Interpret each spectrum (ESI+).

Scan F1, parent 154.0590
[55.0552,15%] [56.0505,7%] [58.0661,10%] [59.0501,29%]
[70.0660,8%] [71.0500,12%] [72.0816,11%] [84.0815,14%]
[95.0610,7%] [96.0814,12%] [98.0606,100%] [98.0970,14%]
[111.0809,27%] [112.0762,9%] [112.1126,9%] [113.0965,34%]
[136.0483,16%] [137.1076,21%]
Ion formula probably C4H9N3NaO2+. This spectrum alone may not be enough to confirm it. Some main peaks are unassigned, so the spectrum may be mixed. The spectrum may be mixed. Observed at 34 s. CE 40.

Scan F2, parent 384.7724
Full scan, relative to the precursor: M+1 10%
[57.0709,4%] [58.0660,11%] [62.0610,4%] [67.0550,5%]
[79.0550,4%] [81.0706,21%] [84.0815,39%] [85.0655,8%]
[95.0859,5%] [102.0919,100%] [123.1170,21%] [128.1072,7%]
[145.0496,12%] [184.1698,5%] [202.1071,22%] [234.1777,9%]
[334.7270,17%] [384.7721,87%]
By mass alone: 123.1170 C9H15+, 102.0919 C5H12NO+, 95.0859 C7H11+, 85.0655 C5H9O+, 84.0815 C5H10N+, 81.0706 C6H9+, 67.0550 C5H7+, 58.0660 C3H8N+. Possible markers: 84.0815 (lysine or pipecolate immonium). Observed at 34 s. CE 40.

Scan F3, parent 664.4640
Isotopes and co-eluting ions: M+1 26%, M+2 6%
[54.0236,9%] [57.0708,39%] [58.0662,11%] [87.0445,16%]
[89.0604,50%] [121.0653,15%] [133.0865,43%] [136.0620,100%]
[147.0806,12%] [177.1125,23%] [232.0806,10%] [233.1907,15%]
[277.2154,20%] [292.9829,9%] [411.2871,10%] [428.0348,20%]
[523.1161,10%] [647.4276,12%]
Fragments: 177.1125 C8H17O4+, 133.0865 C6H13O3+, 121.0653 C8H9O+, 89.0604 C4H9O2+, 87.0445 C4H7O2+, 57.0708 C4H9+. Ion formula probably C34H66NO11+. Observed at 56 s. CE 40.

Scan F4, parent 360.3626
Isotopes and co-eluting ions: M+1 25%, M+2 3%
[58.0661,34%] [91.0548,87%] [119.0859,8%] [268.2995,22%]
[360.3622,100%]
Candidate ion formulas, none certain: C25H46N+ (score 0.85, explains 81%). If C25H46N+: fragments: 119.0859 C9H11+, 91.0548 C7H7+, 58.0661 C3H8N+. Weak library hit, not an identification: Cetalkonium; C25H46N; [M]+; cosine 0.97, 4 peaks. Observed at 82 s. CE 40.

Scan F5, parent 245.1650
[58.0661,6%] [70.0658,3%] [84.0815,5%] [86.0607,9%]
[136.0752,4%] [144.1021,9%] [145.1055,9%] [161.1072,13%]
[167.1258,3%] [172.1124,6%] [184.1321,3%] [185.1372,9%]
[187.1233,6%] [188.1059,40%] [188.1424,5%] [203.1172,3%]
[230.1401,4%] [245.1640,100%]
By mass alone: 172.1124 C12H14N+, 86.0607 C4H8NO+, 84.0815 C5H10N+, 70.0658 C4H8N+, 58.0661 C3H8N+. The spectrum may be mixed. Observed at 102 s. CE 40.

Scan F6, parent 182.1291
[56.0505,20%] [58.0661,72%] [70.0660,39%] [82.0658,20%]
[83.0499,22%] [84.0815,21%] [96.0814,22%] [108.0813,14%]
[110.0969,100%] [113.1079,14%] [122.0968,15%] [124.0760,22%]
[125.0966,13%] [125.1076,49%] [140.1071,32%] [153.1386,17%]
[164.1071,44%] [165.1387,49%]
[M+H]+ of C9H15N3O; a weak lead is Azepexole, CCN1CCc2nc(N)oc2CC1 or something close to it. The spectrum may be mixed. Observed at 112 s. CE 40.
Ranked candidates for C9H15N3O [M+H]+: 0.34 Azepexole, CCN1CCc2nc(N)oc2CC1 | 0.66 something else

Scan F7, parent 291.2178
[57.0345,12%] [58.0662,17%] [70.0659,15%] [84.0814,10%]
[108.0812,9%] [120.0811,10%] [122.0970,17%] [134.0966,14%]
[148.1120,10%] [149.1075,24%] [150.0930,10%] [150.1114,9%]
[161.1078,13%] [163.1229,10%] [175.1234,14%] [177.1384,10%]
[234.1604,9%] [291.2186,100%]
By mass alone: 161.1078 C10H13N2+, 108.0812 C7H10N+, 84.0814 C5H10N+, 70.0659 C4H8N+. Possible markers: 84.0814 (lysine or pipecolate immonium), 70.0659 (proline immonium). The spectrum may be mixed. Observed at 129 s. CE 40.

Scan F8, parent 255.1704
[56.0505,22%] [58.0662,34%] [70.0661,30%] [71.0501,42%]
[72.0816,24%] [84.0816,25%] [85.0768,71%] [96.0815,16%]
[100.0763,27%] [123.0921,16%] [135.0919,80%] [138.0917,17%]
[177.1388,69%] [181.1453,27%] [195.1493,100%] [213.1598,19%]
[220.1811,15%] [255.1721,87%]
Precursor loses C2H4O2 to 195.1493. By mass alone: 123.0921 C7H11N2+, 100.0763 C5H10NO+, 96.0815 C6H10N+, 85.0768 C4H9N2+, 84.0816 C5H10N+, 72.0816 C4H10N+, 71.0501 C4H7O+, 70.0661 C4H8N+. Possible markers: 84.0816 (lysine or pipecolate immonium), 70.0661 (proline immonium). The spectrum may be mixed. Observed at 165 s. CE 40.

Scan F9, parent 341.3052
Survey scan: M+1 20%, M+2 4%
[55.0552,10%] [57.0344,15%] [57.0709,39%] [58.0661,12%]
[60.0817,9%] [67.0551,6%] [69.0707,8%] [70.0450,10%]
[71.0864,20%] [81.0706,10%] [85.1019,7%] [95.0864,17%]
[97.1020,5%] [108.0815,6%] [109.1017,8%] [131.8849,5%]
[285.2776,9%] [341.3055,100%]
Probably MG 18:0, C21H42O4, as [M+H-H2O]+. Observed at 168 s. CE 40.

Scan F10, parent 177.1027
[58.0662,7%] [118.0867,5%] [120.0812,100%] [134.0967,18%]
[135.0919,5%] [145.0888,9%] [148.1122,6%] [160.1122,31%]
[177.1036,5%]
Unknown. The spectrum may be mixed. Observed at 340 s. CE 40.

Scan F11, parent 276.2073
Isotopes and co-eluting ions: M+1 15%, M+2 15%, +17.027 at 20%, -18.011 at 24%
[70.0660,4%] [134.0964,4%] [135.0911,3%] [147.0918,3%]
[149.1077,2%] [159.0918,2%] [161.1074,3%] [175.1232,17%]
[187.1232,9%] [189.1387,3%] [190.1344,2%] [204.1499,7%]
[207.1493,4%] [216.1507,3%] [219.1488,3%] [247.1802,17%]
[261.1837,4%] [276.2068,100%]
By mass alone: 149.1077 C9H13N2+, 70.0660 C4H8N+. Possible markers: 70.0660 (proline immonium). Observed at 344 s. CE 40.

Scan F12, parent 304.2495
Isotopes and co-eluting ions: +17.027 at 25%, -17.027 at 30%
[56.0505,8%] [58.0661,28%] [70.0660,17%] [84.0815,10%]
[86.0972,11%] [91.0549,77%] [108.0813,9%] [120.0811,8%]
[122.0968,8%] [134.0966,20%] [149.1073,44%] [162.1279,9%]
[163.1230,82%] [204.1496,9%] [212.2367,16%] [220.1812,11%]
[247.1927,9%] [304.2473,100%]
By mass alone: 91.0549 C7H7+, 86.0972 C5H12N+, 84.0815 C5H10N+, 70.0660 C4H8N+, 58.0661 C3H8N+. Possible markers: 91.0549 (benzyl or tropylium), 70.0660 (proline immonium). Observed at 353 s. CE 40.

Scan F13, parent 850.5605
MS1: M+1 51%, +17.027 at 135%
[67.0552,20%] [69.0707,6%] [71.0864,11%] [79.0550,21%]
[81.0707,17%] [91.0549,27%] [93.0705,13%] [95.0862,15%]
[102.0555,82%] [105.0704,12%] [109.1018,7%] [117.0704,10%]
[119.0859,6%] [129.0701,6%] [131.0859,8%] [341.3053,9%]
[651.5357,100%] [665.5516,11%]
Ion formula probably C47H81NO10P+. Observed at 405 s. CE 40.

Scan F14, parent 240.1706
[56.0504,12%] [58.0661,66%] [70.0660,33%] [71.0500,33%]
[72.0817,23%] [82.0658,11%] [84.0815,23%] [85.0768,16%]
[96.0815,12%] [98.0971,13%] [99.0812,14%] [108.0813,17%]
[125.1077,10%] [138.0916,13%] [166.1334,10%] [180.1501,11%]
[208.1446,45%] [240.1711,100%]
Precursor loses CH4O to 208.1446. Ion formula probably C12H22N3O2+. This ion alone may not settle the call. The spectrum may be mixed. Observed at 447 s. CE 40.

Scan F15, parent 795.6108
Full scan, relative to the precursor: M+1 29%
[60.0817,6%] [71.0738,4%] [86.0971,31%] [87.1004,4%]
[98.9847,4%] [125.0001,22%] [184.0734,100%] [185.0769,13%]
Probably PC O-38:5, C46H84NO7P, as [M+H]+. What was isolated is the M+1 isotope of that ion. Observed at 449 s. CE 40.

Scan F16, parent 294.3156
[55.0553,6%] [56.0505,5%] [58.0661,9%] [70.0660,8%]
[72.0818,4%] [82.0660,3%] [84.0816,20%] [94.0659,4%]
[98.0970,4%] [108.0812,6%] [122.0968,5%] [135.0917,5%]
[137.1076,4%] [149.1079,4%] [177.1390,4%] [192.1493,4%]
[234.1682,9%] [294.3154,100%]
By mass alone: 98.0970 C6H12N+, 94.0659 C6H8N+, 84.0816 C5H10N+, 82.0660 C5H8N+, 72.0818 C4H10N+, 70.0660 C4H8N+, 58.0661 C3H8N+. Possible markers: 84.0816 (lysine or pipecolate immonium), 70.0660 (proline immonium). The spectrum may be mixed. Observed at 563 s. CE 40.

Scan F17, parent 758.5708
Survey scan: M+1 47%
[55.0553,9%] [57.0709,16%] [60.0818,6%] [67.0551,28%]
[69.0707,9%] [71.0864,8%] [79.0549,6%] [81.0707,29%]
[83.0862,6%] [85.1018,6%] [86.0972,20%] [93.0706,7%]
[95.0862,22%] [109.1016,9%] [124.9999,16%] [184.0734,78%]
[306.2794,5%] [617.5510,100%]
The ion is C42H81NO8P+. Likely class: Glycerophospholipids. Observed at 636 s. CE 40.

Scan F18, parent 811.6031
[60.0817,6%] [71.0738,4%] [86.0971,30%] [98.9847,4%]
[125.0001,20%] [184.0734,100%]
Probably PC 38:4, C46H84NO8P, as [M+H]+. What was isolated is the M+1 isotope of that ion. The spectrum may be mixed. Observed at 644 s. CE 40.

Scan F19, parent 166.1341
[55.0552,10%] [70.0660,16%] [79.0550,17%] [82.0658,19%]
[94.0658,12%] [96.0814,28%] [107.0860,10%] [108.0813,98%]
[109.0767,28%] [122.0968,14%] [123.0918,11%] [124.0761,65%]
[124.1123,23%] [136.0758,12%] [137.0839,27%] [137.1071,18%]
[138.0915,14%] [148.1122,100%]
Likely formula C9H15N3 ([M+H]+, ion C9H16N3+). The spectrum may be mixed. Observed at 687 s. CE 40.

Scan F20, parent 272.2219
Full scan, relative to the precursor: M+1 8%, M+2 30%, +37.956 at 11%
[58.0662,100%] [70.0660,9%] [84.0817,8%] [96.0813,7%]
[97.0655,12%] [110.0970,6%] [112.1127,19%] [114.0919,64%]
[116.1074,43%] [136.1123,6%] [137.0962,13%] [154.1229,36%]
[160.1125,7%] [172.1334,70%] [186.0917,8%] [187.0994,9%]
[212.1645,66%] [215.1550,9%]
Ion formula probably C15H30NO3+. This spectrum alone may not be enough to confirm it. Observed at 790 s. CE 40.

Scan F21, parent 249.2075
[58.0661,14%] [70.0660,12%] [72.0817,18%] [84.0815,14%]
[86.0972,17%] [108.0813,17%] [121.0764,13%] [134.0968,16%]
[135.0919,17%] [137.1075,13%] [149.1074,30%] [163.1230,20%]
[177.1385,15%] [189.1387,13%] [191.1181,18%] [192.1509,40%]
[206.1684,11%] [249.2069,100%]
By mass alone: 121.0764 C7H9N2+, 108.0813 C7H10N+, 86.0972 C5H12N+, 84.0815 C5H10N+, 72.0817 C4H10N+, 70.0660 C4H8N+. Possible markers: 86.0972 (leucine or isoleucine immonium), 84.0815 (lysine or pipecolate immonium), 70.0660 (proline immonium). The spectrum may be mixed. Observed at 793 s. CE 40.

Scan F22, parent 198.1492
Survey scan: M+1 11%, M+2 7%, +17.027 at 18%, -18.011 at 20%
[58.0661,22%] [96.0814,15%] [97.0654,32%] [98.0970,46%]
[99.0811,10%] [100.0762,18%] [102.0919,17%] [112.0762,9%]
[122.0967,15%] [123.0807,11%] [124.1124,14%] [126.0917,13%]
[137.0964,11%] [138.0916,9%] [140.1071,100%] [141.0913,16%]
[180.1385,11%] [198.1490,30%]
Precursor loses H2O to 180.1385. Likely formula C11H19NO2 ([M+H]+, ion C11H20NO2+). Observed at 802 s. CE 40.

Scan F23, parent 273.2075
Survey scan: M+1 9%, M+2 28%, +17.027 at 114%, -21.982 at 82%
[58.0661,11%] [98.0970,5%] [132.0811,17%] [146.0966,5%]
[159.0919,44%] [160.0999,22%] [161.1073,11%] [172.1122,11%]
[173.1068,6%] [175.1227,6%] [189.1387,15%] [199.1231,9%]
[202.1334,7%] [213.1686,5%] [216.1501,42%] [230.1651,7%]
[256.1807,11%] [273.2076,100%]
By mass alone: 146.0966 C10H12N+, 132.0811 C9H10N+, 98.0970 C6H12N+. Observed at 816 s. CE 40.

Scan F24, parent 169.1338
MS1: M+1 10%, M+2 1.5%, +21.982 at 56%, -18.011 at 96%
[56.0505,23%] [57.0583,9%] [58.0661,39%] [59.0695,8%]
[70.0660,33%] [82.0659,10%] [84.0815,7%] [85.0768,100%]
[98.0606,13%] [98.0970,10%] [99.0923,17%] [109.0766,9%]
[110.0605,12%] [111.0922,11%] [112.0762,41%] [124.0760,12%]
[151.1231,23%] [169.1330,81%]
Precursor loses H2O to 151.1231, C2H7N to 124.0760, C3H9N to 110.0605. By mass alone: 112.0762 C6H10NO+, 111.0922 C6H11N2+, 110.0605 C6H8NO+, 99.0923 C5H11N2+, 98.0606 C5H8NO+, 85.0768 C4H9N2+, 82.0659 C5H8N+, 70.0660 C4H8N+. Possible markers: 70.0660 (proline immonium). Observed at 853 s. CE 40.

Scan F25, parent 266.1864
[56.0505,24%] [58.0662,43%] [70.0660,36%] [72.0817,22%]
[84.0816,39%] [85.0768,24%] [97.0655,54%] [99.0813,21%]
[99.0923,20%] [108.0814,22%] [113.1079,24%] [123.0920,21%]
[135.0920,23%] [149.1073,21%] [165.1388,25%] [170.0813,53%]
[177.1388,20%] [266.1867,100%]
By mass alone: 123.0920 C7H11N2+, 113.1079 C6H13N2+, 108.0814 C7H10N+, 97.0655 C6H9O+, 85.0768 C4H9N2+, 84.0816 C5H10N+, 72.0817 C4H10N+, 70.0660 C4H8N+. Possible markers: 84.0816 (lysine or pipecolate immonium), 70.0660 (proline immonium). The spectrum may be mixed. Observed at 908 s. CE 40.

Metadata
Sample origin: Mus musculus
MS platform: Thermo Q Exactive Plus Orbitrap
Study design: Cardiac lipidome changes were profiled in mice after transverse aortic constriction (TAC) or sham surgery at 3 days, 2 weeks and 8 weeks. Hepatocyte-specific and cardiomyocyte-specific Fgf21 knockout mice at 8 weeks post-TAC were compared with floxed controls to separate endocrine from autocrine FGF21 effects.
Run details: method: positive ion mode, reversed phase C18; genotype: Fgf21 floxed control (wild type); treatment: transverse aortic constriction; material: heart; time: 8 weeks post-surgery
Study: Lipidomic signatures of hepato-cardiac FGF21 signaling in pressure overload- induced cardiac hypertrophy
